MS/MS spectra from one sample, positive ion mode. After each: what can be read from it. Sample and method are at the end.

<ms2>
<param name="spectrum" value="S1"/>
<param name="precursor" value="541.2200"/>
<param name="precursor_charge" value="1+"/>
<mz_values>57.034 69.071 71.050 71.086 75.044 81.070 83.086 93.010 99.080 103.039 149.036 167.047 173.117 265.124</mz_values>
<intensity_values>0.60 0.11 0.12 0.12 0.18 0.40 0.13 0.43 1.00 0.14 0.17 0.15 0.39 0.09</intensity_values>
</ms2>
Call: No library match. Formula candidates: C26H38O10P+ 0.12. Fragments with one fitting formula: 103.039 C4H7O3+, 83.086 C6H11+, 81.070 C6H9+, 75.044 C3H7O2+, 71.086 C5H11+, 71.050 C4H7O+, 69.071 C5H9+, 57.034 C3H5O+. RT 2.9 min.

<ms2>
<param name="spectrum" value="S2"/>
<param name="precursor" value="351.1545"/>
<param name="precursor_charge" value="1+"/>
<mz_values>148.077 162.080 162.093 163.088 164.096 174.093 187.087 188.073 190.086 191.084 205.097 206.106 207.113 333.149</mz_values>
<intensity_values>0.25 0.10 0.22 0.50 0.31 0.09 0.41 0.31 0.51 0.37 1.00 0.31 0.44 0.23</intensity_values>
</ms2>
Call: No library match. Formula: undetermined. Neutral losses: C6H10O4 to 205.097. RT 2.7 min.

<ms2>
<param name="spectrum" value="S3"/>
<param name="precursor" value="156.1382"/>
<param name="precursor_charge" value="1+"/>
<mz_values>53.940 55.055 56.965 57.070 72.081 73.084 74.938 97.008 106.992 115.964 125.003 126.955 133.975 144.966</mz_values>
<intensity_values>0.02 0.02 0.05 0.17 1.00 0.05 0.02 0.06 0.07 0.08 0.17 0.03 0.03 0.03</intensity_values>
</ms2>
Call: Ion C9H18NO+, likely [M+H]+ of C9H17NO; structure open. Estimated probability 0.79. RT 2.8 min.

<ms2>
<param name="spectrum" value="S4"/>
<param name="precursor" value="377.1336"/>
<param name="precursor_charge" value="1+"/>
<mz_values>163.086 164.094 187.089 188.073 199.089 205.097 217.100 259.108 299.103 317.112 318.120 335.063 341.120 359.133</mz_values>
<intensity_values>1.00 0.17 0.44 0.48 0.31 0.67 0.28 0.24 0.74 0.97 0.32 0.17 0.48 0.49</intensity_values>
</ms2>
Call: Reads as calcium adduct ion (CaC18H27NO3S+). Estimated probability 0.67. RT 3.0 min.

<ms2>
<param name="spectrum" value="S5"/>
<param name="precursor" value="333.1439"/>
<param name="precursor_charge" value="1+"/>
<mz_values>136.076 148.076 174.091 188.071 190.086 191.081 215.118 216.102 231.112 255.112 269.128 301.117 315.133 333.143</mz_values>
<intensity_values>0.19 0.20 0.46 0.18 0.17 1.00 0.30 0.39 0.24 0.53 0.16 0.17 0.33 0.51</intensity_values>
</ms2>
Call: Ion C17H21N2O5+, likely [M+H]+ of C17H20N2O5; structure open. Estimated probability 0.87. RT 2.8 min.

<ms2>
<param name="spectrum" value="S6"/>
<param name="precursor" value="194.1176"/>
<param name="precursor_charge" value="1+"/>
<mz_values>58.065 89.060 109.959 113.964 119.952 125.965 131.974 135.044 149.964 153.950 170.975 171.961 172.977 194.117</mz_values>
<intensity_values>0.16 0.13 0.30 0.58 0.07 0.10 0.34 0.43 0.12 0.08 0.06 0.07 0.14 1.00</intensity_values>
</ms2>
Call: Ion formula probably C11H16NO2+. RT 2.8 min.

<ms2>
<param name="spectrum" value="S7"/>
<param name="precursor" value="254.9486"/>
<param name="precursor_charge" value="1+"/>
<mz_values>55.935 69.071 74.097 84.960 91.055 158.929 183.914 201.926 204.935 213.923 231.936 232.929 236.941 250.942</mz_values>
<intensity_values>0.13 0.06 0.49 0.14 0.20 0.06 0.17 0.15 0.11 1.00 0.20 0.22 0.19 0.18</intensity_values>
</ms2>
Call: Reads as iron adduct ion (FeC4H9NO6S+). Estimated probability 0.80. RT 2.8 min.

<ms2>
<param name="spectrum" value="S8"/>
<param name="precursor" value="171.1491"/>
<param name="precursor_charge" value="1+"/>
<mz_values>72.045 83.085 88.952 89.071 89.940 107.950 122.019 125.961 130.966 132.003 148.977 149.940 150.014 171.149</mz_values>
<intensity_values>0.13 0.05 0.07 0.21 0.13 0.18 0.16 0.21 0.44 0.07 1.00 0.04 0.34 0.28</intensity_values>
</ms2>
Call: Ion formula probably C9H19N2O+. A better scan would help confirm this. Much of the strong signal is not assigned to this ion. RT 2.9 min.

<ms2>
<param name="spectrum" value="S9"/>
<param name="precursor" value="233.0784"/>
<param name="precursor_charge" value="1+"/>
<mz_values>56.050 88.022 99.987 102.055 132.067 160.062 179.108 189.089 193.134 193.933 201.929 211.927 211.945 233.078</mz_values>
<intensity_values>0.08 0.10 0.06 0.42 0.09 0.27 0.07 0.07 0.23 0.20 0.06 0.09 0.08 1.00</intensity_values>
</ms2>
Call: Ion formula probably C11H14NaO4+. This ion alone may not settle the call. Much of the strong signal is not assigned to this ion. RT 2.8 min.

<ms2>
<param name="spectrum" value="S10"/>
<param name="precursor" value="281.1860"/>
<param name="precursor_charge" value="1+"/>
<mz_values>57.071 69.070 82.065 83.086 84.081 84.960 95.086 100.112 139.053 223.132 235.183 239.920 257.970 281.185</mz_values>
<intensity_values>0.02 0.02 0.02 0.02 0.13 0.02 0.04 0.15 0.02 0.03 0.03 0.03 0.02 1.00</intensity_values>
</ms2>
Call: Ion C15H25N2O3+, likely [M+H]+ of C15H24N2O3; structure open. Estimated probability 0.86. RT 2.8 min.

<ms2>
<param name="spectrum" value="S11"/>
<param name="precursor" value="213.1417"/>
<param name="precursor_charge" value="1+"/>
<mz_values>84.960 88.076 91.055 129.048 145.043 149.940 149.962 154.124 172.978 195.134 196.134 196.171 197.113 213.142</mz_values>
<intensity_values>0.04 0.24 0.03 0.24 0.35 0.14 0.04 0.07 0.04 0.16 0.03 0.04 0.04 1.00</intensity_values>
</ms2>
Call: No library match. Formula: undetermined. RT 2.7 min.

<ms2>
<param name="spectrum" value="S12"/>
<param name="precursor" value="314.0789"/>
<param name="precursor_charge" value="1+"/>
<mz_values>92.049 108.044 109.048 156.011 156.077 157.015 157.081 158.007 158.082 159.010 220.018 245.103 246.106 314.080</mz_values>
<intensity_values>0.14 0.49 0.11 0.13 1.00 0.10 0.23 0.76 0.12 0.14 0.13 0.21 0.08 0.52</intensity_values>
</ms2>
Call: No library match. Formula: undetermined. Fragments with one fitting formula: 158.082 C7H12NO3+, 92.049 C6H6N+. RT 3.0 min.

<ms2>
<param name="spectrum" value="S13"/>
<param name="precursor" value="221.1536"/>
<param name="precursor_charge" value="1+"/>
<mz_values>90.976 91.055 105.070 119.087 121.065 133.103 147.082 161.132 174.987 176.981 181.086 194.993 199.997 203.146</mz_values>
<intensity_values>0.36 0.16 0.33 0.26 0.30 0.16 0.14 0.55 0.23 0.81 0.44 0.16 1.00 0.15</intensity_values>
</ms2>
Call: Ion formula probably C14H21O2+. Much of the strong signal is not assigned to this ion. RT 3.1 min.

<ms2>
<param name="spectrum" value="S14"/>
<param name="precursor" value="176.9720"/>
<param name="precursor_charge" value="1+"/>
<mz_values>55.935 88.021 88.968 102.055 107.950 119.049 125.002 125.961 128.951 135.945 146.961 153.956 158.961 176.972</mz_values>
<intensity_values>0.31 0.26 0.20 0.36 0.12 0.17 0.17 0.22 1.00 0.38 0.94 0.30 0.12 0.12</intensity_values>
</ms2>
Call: Reads as inorganic or metal-containing ion. Estimated probability 0.80. RT 3.1 min.

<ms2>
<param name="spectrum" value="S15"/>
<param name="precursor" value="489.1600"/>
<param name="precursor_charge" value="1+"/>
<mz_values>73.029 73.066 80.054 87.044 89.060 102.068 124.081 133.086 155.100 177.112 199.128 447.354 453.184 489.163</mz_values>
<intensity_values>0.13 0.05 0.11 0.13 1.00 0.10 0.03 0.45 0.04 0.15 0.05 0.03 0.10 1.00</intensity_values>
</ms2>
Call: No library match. Formula: undetermined. Fragments with one fitting formula: 89.060 C4H9O2+, 87.044 C4H7O2+, 73.029 C3H5O2+. Commonly read as 89.060 (polyethylene glycol unit), though other structures fit. RT 2.9 min.

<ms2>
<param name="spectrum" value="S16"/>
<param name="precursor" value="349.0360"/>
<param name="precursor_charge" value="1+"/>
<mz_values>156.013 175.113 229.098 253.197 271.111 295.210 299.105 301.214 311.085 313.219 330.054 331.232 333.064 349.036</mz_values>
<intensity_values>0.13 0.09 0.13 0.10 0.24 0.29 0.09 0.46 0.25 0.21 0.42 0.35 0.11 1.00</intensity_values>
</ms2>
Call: Ion formula probably C12H14KN4O4S+. A better scan would help confirm this. Much of the strong signal is not assigned to this ion. RT 3.0 min.

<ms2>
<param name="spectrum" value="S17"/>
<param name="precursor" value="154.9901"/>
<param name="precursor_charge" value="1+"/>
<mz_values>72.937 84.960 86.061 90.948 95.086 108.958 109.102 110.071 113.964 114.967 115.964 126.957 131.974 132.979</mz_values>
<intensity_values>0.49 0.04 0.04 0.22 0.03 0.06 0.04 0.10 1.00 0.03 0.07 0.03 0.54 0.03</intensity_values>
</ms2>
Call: Reads as inorganic or metal-containing ion. Estimated probability 0.80. RT 2.7 min.

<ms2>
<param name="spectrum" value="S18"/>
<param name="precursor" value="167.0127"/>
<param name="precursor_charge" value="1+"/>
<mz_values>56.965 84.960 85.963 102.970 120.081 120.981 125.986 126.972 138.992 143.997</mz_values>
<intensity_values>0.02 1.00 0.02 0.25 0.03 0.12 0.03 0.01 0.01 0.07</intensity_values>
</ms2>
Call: Reads as inorganic or metal-containing ion. Estimated probability 0.80. RT 2.9 min.

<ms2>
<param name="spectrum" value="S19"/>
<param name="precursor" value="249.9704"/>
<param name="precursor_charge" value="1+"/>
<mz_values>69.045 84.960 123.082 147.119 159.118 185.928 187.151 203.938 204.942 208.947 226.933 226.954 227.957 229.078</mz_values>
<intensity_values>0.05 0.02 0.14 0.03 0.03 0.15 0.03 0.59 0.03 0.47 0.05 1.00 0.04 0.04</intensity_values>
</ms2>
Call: Reads as inorganic or metal-containing ion. Estimated probability 0.80. RT 2.8 min.

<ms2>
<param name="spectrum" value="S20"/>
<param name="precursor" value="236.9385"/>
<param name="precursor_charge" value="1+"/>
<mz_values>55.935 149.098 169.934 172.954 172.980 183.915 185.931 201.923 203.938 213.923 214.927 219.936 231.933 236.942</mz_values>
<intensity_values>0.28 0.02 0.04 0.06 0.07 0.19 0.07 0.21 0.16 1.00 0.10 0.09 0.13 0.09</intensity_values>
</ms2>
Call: Reads as inorganic or metal-containing ion. Estimated probability 0.80. RT 3.1 min.

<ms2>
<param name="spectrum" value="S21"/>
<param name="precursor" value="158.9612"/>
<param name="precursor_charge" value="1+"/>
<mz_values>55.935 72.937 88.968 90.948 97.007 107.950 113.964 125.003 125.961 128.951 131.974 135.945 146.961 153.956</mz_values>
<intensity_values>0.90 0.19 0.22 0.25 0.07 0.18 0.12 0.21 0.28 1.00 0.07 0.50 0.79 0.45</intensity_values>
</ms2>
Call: Reads as inorganic or metal-containing ion. Estimated probability 0.80. RT 2.9 min.

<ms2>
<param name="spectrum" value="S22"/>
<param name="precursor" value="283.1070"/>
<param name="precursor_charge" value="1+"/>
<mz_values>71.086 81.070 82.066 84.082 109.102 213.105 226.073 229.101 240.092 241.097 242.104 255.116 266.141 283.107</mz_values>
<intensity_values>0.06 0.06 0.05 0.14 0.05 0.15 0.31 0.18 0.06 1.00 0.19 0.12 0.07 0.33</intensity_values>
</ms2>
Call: Ion formula probably C16H15N2O3+. This ion alone may not settle the call. Estimated probability 0.80. RT 2.9 min.

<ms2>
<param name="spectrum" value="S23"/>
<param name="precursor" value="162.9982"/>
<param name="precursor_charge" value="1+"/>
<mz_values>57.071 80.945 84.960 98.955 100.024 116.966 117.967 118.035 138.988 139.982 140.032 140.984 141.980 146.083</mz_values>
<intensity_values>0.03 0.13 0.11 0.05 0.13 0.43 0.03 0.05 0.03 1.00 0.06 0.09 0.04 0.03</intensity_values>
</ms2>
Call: Reads as inorganic or metal-containing ion. Estimated probability 0.80. RT 2.7 min.

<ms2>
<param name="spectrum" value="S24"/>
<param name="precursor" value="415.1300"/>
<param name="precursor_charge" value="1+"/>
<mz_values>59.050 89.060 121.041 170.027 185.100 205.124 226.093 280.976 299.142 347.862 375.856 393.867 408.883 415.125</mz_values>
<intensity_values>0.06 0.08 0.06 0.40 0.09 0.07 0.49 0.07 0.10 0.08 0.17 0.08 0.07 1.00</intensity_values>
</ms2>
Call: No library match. Formula: undetermined. Fragments with one fitting formula: 89.060 C4H9O2+, 59.050 C3H7O+. Commonly read as 89.060 (polyethylene glycol unit), though other structures fit. RT 3.0 min.

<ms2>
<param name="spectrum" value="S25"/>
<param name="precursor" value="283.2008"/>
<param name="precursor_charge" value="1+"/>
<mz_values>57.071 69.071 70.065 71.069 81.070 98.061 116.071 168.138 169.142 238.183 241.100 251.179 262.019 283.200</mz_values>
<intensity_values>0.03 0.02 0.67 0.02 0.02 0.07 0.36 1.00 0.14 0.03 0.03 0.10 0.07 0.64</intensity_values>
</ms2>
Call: Ion formula probably C15H27N2O3+. A better scan would help confirm this. Estimated probability 0.83. RT 3.0 min.

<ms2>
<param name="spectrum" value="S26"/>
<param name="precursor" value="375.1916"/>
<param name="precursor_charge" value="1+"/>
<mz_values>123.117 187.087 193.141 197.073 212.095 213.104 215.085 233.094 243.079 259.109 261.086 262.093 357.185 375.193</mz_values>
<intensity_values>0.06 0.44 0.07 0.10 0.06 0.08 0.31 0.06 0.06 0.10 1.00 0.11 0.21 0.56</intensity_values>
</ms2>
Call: Ion formula probably C20H27N2O5+. A better scan would help confirm this. Estimated probability 0.73. RT 2.7 min.
Candidates for C20H26N2O5 [M+H]+, with the chance of each: CC(C)CC1(C(=O)O)NC(c2ccccc2O)C2C(=O)N(C(C)C)C(=O)C21, p=0.10 | other, p=0.90

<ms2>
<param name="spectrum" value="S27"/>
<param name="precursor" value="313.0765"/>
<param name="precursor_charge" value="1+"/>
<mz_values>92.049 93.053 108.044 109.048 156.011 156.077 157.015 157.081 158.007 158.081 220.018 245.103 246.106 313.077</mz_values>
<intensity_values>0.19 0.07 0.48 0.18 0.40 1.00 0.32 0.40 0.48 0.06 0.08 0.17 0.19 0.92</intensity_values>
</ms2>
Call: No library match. Formula: undetermined. Fragments with one fitting formula: 92.049 C6H6N+. RT 3.0 min.

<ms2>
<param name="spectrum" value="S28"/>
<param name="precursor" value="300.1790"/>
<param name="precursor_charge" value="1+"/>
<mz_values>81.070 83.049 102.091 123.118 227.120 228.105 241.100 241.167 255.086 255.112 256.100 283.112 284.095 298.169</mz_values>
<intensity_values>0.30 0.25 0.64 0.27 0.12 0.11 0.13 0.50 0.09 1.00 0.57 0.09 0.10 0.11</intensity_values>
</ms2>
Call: The ion is C15H26NO5+. A better scan would help confirm this. RT 2.8 min.

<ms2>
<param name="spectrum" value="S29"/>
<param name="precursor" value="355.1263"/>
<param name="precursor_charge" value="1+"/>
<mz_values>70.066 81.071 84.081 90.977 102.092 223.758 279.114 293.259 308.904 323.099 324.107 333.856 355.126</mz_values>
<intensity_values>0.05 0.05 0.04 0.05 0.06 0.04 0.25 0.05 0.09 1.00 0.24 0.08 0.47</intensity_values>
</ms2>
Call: Ion C17H20N2NaO5+, likely [M+Na]+ of C17H20N2O5; structure open. Estimated probability 0.73. RT 2.9 min.

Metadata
Sample origin: Homo sapiens
Instrument: Q Exactive
Preparation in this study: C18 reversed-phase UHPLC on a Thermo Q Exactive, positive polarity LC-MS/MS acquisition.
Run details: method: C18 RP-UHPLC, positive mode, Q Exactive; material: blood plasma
Data set: ONR HumanStudy
Keywords: Sleep
